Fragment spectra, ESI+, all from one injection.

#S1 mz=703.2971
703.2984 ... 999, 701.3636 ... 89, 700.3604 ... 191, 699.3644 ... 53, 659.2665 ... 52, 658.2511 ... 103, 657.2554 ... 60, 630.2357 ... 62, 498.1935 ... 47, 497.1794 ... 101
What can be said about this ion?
Mass differences fit C2H6O to 657.2554. RT 6.3 min.

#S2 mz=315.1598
297.1541 ... 117, 241.0920 ... 108, 201.0544 ... 164 C12H9O3+, 199.0417 ... 170, 175.0371 ... 104, 163.0391 ... 712 C9H7O3+, 149.0615 ... 999, 135.1161 ... 254 C10H15+, 107.0859 ... 389 C8H11+, 93.0701 ... 135 C7H9+
Best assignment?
Likely formula C19H22O4 ([M+H]+, ion C19H23O4+). RT 5.8 min.
Structure candidates for C19H22O4 [M+H]+, most likely first: Anisocoumarin h, CC(C)=CC(O)CC(C)=CCOc1ccc2ccc(=O)oc2c1 0.07 | C=C(C)C(O)CCC(C)=CCOc1ccc2ccc(=O)oc2c1 0.06 | 7-(8-hydroxy-3,7-dimethylocta-2,6-dienoxy)chromen-2-one, CC(=CCCC(C)=CCOc1ccc2ccc(=O)oc2c1)CO 0.05 | something else 0.82

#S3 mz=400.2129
400.2173 ... 158, 355.1538 ... 100 C21H23O5+ (C2H7N lost), 337.1035 ... 140, 215.0306 ... 247, 203.0360 ... 999, 158.0844 ... 107, 153.1277 ... 723 C10H17O+, 107.0975 ... 136, 107.0839 ... 100, 93.0700 ... 100 C7H9+
Best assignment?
Best ion formula, uncertain: C23H30NO5+. RT 6.7 min.
Structure candidates, most likely first: CCOC(C=C(C)C)CC(C)=CCOc1c2ccoc2cc2oc(=O)ccc12 as [M+NH4]+ 0.10 | CC(=O)OCC=C(C)CCC(OC(=O)Nc1cccc2ccccc12)C(C)(C)O as [M+H]+ 0.06 | something else 0.84

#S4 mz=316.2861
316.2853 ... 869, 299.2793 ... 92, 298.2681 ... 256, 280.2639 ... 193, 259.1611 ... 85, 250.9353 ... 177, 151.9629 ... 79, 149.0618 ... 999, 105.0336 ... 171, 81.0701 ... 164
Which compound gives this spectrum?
Ion formula C18H38NO3+; adduct and structure open. A better scan would help confirm this. Much of the strong signal is not assigned to this ion. RT 6.0 min.

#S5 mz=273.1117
266.9206 ... 112, 256.2650 ... 95, 254.2478 ... 75, 252.9545 ... 92, 229.2108 ... 95, 227.0226 ... 82, 212.0418 ... 102, 199.9680 ... 95, 163.0394 ... 999 C9H7O3+, 149.0117 ... 68
Identity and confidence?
Likely formula C16H16O4 ([M+H]+, ion C16H17O4+). A better scan would help confirm this. RT 6.0 min.
Structure candidates for C16H16O4 [M+H]+, most likely first: 2-oxo-2H-chromen-7-yl cyclohexanecarboxylate, O=C(Oc1ccc2ccc(=O)oc2c1)C1CCCCC1 0.28 | Marminal, CC(=CCOc1ccc2ccc(=O)oc2c1)CCC=O 0.04 | something else 0.68

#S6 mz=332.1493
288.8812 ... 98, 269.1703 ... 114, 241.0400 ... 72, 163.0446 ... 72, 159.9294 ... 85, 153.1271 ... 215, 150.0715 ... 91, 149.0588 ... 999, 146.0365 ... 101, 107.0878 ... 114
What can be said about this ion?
Best ion formula, uncertain: C18H22NO5+. RT 6.8 min.

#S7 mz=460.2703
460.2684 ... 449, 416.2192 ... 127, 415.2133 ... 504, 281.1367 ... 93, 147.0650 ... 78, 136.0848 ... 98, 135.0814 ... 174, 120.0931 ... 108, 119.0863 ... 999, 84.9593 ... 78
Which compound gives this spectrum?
Mass differences fit C2H7N to 415.2133. Small ions: 119.0863 C9H11+. RT 6.1 min.

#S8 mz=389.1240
389.1225 ... 999 C20H21O8+ (precursor), 374.0960 ... 49, 373.0926 ... 45 C19H17O8+ (CH4 lost), 360.0784 ... 73, 359.0759 ... 276 C18H15O8+ (C2H6 lost), 343.0774 ... 29, 343.0481 ... 30, 342.0695 ... 25, 341.0657 ... 100 C18H13O7+ (C2H8O lost), 169.0133 ... 41 C7H5O5+
Best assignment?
Likely formula C20H20O8 ([M+H]+, ion C20H21O8+). Likely class: Flavonoids. A better scan would help confirm this. RT 6.0 min.
Structure candidates for C20H20O8 [M+H]+, most likely first: 5-Demethylnobiletin, COc1ccc(-c2cc(=O)c3c(O)c(OC)c(OC)c(OC)c3o2)cc1OC 0.16 | UNII-8YB4C23QVN, COc1ccc(-c2cc(=O)c3c(OC)c(OC)c(O)c(OC)c3o2)cc1OC 0.13 | COc1ccc(-c2cc(=O)c3c(OC)c(OC)c(OC)c(O)c3o2)cc1OC 0.09 | something else 0.62

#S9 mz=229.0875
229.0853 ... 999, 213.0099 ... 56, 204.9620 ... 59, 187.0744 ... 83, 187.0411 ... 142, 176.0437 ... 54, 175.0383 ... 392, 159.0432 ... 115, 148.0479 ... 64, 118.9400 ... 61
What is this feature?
Best ion formula, uncertain: C14H13O3+. A better scan would help confirm this. RT 5.8 min.

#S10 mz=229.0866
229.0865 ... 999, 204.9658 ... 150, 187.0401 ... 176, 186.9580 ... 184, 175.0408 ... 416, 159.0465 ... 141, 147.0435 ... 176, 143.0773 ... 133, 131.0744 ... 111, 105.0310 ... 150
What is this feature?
Best ion formula, uncertain: C14H13O3+. Much of the strong signal is not assigned to this ion. RT 6.4 min.

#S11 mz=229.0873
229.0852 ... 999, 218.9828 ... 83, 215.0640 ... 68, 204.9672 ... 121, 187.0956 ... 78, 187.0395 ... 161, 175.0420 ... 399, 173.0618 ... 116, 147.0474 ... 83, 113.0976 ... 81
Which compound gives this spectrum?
Ion formula C14H13O3+; adduct and structure open. A better scan would help confirm this. RT 5.9 min.

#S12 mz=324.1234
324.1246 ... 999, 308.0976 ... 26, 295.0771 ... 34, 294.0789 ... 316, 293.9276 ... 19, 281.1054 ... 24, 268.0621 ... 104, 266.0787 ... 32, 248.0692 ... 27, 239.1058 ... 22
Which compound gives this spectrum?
Best ion formula, uncertain: C19H18NO4+. RT 6.6 min.

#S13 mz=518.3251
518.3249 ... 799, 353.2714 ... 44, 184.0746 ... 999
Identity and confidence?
Ion formula C26H49NO7P+; adduct and structure open. A better scan would help confirm this. RT 6.4 min.

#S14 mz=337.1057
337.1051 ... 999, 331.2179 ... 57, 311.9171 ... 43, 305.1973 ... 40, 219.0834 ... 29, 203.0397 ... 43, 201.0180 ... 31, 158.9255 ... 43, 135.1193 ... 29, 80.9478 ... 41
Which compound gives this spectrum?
Best ion formula, uncertain: C18H18NaO5+. Another ion of the same compound would help confirm this. RT 6.3 min.

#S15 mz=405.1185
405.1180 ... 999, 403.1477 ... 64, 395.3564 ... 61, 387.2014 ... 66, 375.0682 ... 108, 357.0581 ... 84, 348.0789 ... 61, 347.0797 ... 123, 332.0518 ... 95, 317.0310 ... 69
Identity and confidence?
Best ion formula, uncertain: C20H21O9+. RT 6.0 min.

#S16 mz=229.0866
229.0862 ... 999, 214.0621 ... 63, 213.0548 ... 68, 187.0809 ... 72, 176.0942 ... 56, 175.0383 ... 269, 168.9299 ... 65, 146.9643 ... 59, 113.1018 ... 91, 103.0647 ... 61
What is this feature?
Ion formula C14H13O3+; adduct and structure open. RT 6.4 min.

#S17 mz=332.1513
297.1480 ... 163, 264.9061 ... 81, 175.0198 ... 73, 163.0337 ... 84, 157.0684 ... 68, 150.0602 ... 114, 149.0602 ... 999 C9H9O2+, 135.1136 ... 112, 106.0339 ... 75, 93.0704 ... 106 C7H9+
What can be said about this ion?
Best ion formula, uncertain: C18H22NO5+. A better scan would help confirm this. RT 5.8 min.

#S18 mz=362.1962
327.1647 ... 115, 322.9573 ... 76, 235.0734 ... 76, 194.0520 ... 227, 193.0493 ... 999 C10H9O4+, 190.0199 ... 79, 178.0248 ... 145, 163.0730 ... 214, 135.1150 ... 283, 107.0852 ... 128 C8H11+
Which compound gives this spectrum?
Ion formula C20H28NO5+; adduct and structure open. A better scan would help confirm this. RT 5.7 min.

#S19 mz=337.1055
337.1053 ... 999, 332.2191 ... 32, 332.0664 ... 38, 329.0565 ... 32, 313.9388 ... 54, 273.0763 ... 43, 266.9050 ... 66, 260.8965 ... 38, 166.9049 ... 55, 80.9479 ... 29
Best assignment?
Best ion formula, uncertain: C18H18NaO5+. Another ion of the same compound would help confirm this. RT 5.8 min.

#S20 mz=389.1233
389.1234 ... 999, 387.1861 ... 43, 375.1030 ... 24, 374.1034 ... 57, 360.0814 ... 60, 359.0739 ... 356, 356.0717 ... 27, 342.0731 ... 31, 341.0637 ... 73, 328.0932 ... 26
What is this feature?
Ion formula C20H21O8+; adduct and structure open. RT 6.0 min.

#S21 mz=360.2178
360.2160 ... 407 C21H30NO4+ (precursor), 358.1920 ... 71, 297.1485 ... 158 C19H21O3+ (C2H9NO lost), 213.0557 ... 106, 199.0416 ... 139, 163.0396 ... 999 C9H7O3+, 154.1304 ... 94, 153.1289 ... 467, 135.1178 ... 356 C10H15+, 79.0560 ... 78
Best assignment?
Best ion formula, uncertain: C21H30NO4+. A better scan would help confirm this. RT 6.2 min.

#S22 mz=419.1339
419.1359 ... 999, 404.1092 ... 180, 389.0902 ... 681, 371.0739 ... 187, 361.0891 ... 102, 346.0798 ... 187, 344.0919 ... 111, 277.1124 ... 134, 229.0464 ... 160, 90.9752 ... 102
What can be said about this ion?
Likely formula C21H22O9 ([M+H]+, ion C21H23O9+). RT 6.3 min.

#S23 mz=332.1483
314.9569 ... 162, 297.1555 ... 152, 233.1181 ... 87 C14H17O3+ (C4H5NO2 lost), 163.0395 ... 276 C9H7O3+, 150.0614 ... 100, 149.0604 ... 999 C9H9O2+, 149.0244 ... 73 C8H5O3+, 123.1165 ... 70 C9H15+, 105.0921 ... 87 C5H13O2+, 105.0313 ... 70
Best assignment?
Best ion formula, uncertain: C18H22NO5+. A better scan would help confirm this. RT 5.8 min.

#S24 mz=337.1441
337.1423 ... 890 C21H21O4+ (precursor), 281.0824 ... 106 C17H13O4+ (C4H8 lost), 215.0333 ... 999 C12H7O4+, 204.0343 ... 115, 203.0337 ... 531 C11H7O4+, 187.0371 ... 141, 136.1273 ... 112, 135.1143 ... 199, 107.0866 ... 273 C8H11+, 93.0731 ... 137
What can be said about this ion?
Best ion formula, uncertain: C21H21O4+. A better scan would help confirm this. RT 6.7 min.
Structure candidates for C21H20O4 [M+H]+, most likely first: C=CC(C)=CC(C=C(C)C)c1c2occc2c(O)c2ccc(=O)oc12 0.11 | something else 0.89

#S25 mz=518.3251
518.3270 ... 999 C26H49NO7P+ (precursor), 500.3113 ... 51, 387.4547 ... 29, 335.2691 ... 40, 325.2395 ... 47, 221.1625 ... 30, 185.0710 ... 53, 184.0753 ... 436 C12H10NO+, 125.0014 ... 46, 104.1046 ... 92
Identity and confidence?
Tentatively the lipid LPC 18:3 (C26H48NO7P, [M+H]+). RT 6.5 min.

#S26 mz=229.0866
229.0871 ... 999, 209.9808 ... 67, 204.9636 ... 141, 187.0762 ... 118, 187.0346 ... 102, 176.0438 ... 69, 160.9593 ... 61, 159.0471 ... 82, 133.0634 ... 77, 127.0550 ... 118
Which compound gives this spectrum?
Ion formula C14H13O3+; adduct and structure open. A better scan would help confirm this. RT 5.8 min.

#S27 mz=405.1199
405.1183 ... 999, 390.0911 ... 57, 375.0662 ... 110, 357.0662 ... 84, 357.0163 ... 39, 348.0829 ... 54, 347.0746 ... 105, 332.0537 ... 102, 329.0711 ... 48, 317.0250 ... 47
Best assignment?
Ion formula C20H21O9+; adduct and structure open. A better scan would help confirm this. RT 6.0 min.

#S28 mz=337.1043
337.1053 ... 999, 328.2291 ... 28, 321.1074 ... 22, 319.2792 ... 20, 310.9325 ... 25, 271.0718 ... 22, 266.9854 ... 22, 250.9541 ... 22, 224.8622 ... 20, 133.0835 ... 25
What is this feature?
Best ion formula, uncertain: C18H18NaO5+. Another ion of the same compound would help confirm this. RT 5.8 min.

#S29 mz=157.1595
157.1628 ... 426, 146.9639 ... 74, 139.1473 ... 155, 112.1202 ... 74, 97.1003 ... 49, 84.0882 ... 67, 83.0851 ... 999 C6H11+ (C4H10O lost)
What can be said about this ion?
Likely formula C10H20O ([M+H]+, ion C10H21O+). A better scan would help confirm this. RT 5.7 min.
Structure candidates for C10H20O [M+H]+, most likely first: Menthol(-), CC1CCC(C(C)C)C(O)C1 0.39 | Carvomenthol, CC(C)C1CCC(C)C(O)C1 0.09 | p-Menthan-4-ol, CC1CCC(O)(C(C)C)CC1 0.05 | something else 0.47

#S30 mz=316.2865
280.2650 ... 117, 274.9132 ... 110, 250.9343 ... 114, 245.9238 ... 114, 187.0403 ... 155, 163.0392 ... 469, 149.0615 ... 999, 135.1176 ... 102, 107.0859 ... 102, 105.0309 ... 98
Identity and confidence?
Best ion formula, uncertain: C18H38NO3+. A better scan would help confirm this. Much of the strong signal is not assigned to this ion. RT 5.9 min.

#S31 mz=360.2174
357.3492 ... 96, 297.1519 ... 225, 213.0531 ... 136, 164.0434 ... 163, 163.0392 ... 999 C9H7O3+, 153.1274 ... 666 C10H17O+, 136.1188 ... 123, 135.1170 ... 629 C10H15+, 107.0862 ... 114 C8H11+, 93.0690 ... 145 C7H9+
Which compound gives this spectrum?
Best ion formula, uncertain: C21H30NO4+. A better scan would help confirm this. RT 6.2 min.

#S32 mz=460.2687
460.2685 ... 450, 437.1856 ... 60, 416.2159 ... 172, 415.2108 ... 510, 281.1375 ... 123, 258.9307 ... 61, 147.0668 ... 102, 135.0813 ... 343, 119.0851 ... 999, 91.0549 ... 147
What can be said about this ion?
Mass differences fit C2H7N to 415.2108. Small ions: 147.0668 C7H7N4+, 135.0813 C9H11O+, 119.0851 C9H11+, 91.0549 C7H7+. RT 6.1 min.

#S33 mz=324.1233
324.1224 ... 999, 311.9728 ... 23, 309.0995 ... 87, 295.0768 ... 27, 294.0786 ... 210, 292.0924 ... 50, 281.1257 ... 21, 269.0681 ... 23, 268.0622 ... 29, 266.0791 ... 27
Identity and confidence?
Best ion formula, uncertain: C19H18NO4+. RT 6.7 min.

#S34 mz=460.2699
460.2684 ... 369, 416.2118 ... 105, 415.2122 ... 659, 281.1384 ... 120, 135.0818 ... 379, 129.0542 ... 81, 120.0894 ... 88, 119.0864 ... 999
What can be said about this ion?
Mass differences fit C2H7N to 415.2122. Small ions: 119.0864 C9H11+. RT 6.1 min.

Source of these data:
Source: Citrus sinensis
Mass spectrometer: maXis 4G
Preparation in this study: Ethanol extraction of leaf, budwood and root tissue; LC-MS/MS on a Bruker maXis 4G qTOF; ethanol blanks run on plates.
Material: Budwood
Disease rating: 2
Strain: Ruby Red scion
Health: Survivor
Extract: ethanol
Setting: orchard grove
Genotype: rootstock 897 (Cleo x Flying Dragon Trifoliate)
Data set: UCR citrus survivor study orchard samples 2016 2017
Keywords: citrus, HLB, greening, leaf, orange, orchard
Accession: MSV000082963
